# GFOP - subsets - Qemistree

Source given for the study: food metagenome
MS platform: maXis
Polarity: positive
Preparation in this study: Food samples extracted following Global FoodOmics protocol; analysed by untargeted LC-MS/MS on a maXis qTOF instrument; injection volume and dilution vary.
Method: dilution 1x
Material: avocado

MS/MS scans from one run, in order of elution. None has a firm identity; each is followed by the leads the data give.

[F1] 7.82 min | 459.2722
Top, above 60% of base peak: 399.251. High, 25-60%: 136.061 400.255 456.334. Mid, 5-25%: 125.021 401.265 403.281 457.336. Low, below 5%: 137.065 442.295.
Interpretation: C25H40NaO6+; most likely C25H40O6 as [M+Na]+. No structure assigned.

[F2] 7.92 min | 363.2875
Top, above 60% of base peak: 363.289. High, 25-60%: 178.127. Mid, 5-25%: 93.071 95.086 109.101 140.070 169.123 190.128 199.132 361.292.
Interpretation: The ion is C21H40NaO3+. Another ion of the same compound would help confirm this.

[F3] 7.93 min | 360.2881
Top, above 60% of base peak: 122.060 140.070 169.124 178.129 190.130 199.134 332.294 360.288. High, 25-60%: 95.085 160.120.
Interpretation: Mass differences fit CO to 332.294. By mass alone: 95.085 C7H11+. No formula scored well. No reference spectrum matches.

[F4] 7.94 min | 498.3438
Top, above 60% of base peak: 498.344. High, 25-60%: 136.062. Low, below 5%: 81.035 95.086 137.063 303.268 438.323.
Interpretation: Best ion formula, uncertain: C28H44N5O3+.
Annotated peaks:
  136.062 C5H6N5+
  498.344 precursor

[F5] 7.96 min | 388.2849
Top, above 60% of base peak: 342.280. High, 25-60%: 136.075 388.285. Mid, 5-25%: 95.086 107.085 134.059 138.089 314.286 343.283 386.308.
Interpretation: C24H38NO3+; most likely C24H37NO3 as [M+H]+. No structure assigned.
Annotated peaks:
  95.086 C7H11+
  136.075 C8H10NO+
  342.280 C23H36NO+ (loss of CH2O2)
  388.285 precursor

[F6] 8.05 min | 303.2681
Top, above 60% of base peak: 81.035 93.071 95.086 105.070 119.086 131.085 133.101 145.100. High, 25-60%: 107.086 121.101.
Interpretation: The ion is C21H35O+.
Possible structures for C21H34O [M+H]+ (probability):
  2-[(8Z,11Z)-heptadeca-8,11-dienyl]furan, CCCCCC=CCC=CCCCCCCCc1ccco1: 0.11
  not listed: 0.89
Annotated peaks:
  93.071 C7H9+
  95.086 C7H11+
  105.070 C8H9+
  107.086 C8H11+
  119.086 C9H11+
  131.085 C10H11+
  133.101 C10H13+

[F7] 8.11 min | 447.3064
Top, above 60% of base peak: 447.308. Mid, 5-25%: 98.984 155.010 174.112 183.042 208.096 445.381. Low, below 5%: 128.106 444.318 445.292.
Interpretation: By mass alone: 174.112 C8H16NO3+. No formula scored well. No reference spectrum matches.

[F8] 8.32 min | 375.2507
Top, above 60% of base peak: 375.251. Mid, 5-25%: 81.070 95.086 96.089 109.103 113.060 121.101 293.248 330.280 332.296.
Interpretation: Best ion formula, uncertain: C21H36NaO4+. A better scan would help confirm this.

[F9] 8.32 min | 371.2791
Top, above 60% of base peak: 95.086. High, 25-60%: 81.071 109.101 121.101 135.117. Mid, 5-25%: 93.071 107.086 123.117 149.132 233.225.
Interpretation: C21H39O5+; most likely C21H38O5 as [M+H]+. No structure assigned. Class: Fatty Acyls.
Annotated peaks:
  81.071 C6H9+
  93.071 C7H9+
  95.086 C7H11+
  107.086 C8H11+
  109.101 C8H13+
  123.117 C9H15+
  149.132 C11H17+

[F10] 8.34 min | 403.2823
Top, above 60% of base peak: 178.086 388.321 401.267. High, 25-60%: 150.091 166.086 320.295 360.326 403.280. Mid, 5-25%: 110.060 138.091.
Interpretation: By mass alone: 138.091 C8H12NO+, 110.060 C6H8NO+. No formula scored well. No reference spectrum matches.

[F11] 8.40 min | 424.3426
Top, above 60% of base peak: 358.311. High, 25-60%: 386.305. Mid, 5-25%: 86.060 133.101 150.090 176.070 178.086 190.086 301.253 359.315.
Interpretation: Best ion formula, uncertain: C25H46NO4+.
Annotated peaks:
  133.101 C10H13+
  176.070 C10H10NO2+
  178.086 C10H12NO2+
  190.086 C11H12NO2+
  358.311 C24H40NO+ (loss of CH6O3)

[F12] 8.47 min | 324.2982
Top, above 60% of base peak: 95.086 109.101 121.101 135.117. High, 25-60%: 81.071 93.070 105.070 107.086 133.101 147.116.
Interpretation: The ion is C21H39O2+. The selected precursor is its M+1 isotope peak.

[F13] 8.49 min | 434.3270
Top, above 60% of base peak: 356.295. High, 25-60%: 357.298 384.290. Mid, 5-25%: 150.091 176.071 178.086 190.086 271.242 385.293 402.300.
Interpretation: C26H44NO4+; most likely C26H43NO4 as [M+H]+. No structure assigned.
Annotated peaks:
  150.091 C9H12NO+
  176.071 C10H10NO2+
  178.086 C10H12NO2+
  190.086 C11H12NO2+
  271.242 C20H31+
  356.295 C24H38NO+ (loss of C2H6O3)
  384.290 C25H38NO2+ (loss of CH6O2)
  402.300 C25H40NO3+ (loss of CH4O)

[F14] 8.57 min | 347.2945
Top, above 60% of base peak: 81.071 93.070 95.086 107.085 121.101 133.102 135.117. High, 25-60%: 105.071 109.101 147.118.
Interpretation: Tentatively the lipid FA 23:4 (C23H38O2, [M+H]+).
Annotated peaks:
  81.071 C6H9+
  93.070 C7H9+
  95.086 C7H11+
  105.071 C8H9+
  107.085 C8H11+
  109.101 C8H13+
  133.102 C10H13+
  147.118 C11H15+

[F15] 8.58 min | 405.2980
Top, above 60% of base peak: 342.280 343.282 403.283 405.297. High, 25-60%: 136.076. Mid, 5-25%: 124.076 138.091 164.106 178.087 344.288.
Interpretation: The ion is C23H42NaO4+. Another ion of the same compound would help confirm this.

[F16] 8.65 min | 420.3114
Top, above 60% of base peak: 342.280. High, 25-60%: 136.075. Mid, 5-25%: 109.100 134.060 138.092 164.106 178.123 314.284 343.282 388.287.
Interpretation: Best ion formula, uncertain: C25H42NO4+.
Annotated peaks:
  134.060 C8H8NO+
  136.075 C8H10NO+
  138.092 C8H12NO+
  164.106 C10H14NO+
  178.123 C11H16NO+
  314.284 C22H36N+
  342.280 C23H36NO+ (loss of C2H6O3)
  388.287 C24H38NO3+ (loss of CH4O)

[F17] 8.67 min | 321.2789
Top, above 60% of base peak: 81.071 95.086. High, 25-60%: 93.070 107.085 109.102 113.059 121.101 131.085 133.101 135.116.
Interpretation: The ion is C21H37O2+. A better scan would help confirm this.
Annotated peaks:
  81.071 C6H9+
  93.070 C7H9+
  95.086 C7H11+
  107.085 C8H11+
  109.102 C8H13+
  113.059 C6H9O2+
  131.085 C10H11+
  133.101 C10H13+

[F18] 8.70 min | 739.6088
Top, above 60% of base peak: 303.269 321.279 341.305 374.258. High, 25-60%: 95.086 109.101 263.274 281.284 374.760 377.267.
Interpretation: C42H84NaO8+; most likely C21H42O4 as [2M+Na]+. No structure assigned. Another ion of the same compound would help confirm this.
Annotated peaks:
  95.086 C7H11+
  109.101 C8H13+
  263.274 C19H35+
  281.284 C19H37O+
  303.269 C21H35O+
  321.279 C21H37O2+
  341.305 C21H41O3+

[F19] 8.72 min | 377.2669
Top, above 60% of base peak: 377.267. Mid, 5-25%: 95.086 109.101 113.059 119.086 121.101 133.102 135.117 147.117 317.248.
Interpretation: By mass alone: 147.117 C11H15+, 133.102 C10H13+, 119.086 C9H11+, 109.101 C8H13+, 95.086 C7H11+. No formula scored well. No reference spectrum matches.

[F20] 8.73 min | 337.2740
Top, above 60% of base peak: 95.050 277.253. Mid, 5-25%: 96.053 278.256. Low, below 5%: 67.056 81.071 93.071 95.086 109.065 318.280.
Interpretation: Best ion formula, uncertain: C21H37O3+.
Annotated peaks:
  95.050 C6H7O+
  109.065 C7H9O+
  277.253 C19H33O+ (loss of C2H4O2)

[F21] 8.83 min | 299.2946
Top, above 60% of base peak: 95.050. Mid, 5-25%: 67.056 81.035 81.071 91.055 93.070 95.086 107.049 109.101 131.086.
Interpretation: C19H39O2+; most likely C19H38O2 as [M+H]+. No structure assigned.

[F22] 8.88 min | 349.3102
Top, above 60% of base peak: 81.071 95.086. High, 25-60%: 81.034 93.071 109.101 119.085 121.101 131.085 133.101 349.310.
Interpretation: Tentatively the lipid FA 21:3 ethyl ester (C23H40O2, [M+H]+).
Annotated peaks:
  81.034 C5H5O+
  81.071 C6H9+
  93.071 C7H9+
  95.086 C7H11+
  109.101 C8H13+
  119.085 C9H11+
  131.085 C10H11+
  133.101 C10H13+
  349.310 precursor

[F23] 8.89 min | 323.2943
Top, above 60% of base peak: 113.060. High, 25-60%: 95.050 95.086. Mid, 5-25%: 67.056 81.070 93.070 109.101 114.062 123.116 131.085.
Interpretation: C21H39O2+; most likely C21H38O2 as [M+H]+. No structure assigned.
Possible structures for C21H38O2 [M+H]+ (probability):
  pentadecyl (2E,4E)-hexa-2,4-dienoate, CC=CC=CC(=O)OCCCCCCCCCCCCCCC: 0.18
  not listed: 0.82
Annotated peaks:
  81.070 C6H9+
  93.070 C7H9+
  95.050 C6H7O+
  95.086 C7H11+
  109.101 C8H13+
  113.060 C6H9O2+
  123.116 C9H15+
  131.085 C10H11+

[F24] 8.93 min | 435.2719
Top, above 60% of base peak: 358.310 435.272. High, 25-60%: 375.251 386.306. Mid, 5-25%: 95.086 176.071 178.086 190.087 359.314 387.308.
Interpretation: Mass differences fit C2H4O2 to 375.251. By mass alone: 95.086 C7H11+. No formula scored well. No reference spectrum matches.

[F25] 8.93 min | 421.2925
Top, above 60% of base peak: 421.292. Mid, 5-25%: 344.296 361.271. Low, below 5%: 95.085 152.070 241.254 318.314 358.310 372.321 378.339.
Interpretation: Best ion formula, uncertain: C23H42NaO5+.

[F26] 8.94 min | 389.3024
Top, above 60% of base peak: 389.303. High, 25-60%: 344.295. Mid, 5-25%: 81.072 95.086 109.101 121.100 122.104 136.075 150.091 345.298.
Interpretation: The ion is C23H42NaO3+. Another ion of the same compound would help confirm this.

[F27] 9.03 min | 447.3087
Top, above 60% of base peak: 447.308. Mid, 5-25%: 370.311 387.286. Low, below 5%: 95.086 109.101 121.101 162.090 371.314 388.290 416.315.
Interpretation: The ion is C25H44NaO5+. A better scan would help confirm this.

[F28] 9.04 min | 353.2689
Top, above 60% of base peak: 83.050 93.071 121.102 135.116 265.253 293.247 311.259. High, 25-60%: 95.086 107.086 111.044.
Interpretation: C21H37O4+; most likely C21H36O4 as [M+H]+. No structure assigned.
Annotated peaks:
  83.050 C5H7O+
  93.071 C7H9+
  95.086 C7H11+
  107.086 C8H11+
  111.044 C6H7O2+
  265.253 C18H33O+ (loss of C3H4O3)
  293.247 C19H33O2+ (loss of C2H4O2)
  311.259 C19H35O3+ (loss of C2H2O)

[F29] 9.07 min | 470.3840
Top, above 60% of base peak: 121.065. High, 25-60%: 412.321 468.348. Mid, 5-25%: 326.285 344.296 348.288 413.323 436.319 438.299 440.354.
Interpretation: By mass alone: 121.065 C8H9O+. No formula scored well. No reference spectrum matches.

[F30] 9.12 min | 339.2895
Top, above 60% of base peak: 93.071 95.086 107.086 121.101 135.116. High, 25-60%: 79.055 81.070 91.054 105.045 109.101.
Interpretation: The ion is C21H39O3+.
Annotated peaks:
  81.070 C6H9+
  91.054 C7H7+
  93.071 C7H9+
  95.086 C7H11+
  107.086 C8H11+
  109.101 C8H13+

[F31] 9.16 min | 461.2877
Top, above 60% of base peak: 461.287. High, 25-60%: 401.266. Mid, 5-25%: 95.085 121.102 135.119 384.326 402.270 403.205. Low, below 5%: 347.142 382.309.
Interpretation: Best ion formula, uncertain: C25H42NaO6+.
Annotated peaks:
  95.085 C7H11+
  401.266 C23H38NaO4+ (loss of C2H4O2)
  461.287 precursor

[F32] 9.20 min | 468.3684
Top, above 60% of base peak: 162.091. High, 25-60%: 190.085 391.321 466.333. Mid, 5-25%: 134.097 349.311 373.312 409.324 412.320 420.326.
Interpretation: The ion is C27H50NO5+.

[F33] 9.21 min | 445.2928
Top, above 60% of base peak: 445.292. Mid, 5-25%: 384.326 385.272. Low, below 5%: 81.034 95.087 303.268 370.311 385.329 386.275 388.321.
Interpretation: C25H42NaO5+; most likely C25H42O5 as [M+Na]+. No structure assigned.

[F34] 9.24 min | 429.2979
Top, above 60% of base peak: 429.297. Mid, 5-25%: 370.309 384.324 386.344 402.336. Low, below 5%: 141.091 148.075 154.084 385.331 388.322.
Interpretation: By mass alone: 141.091 C8H13O2+. No formula scored well. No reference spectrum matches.
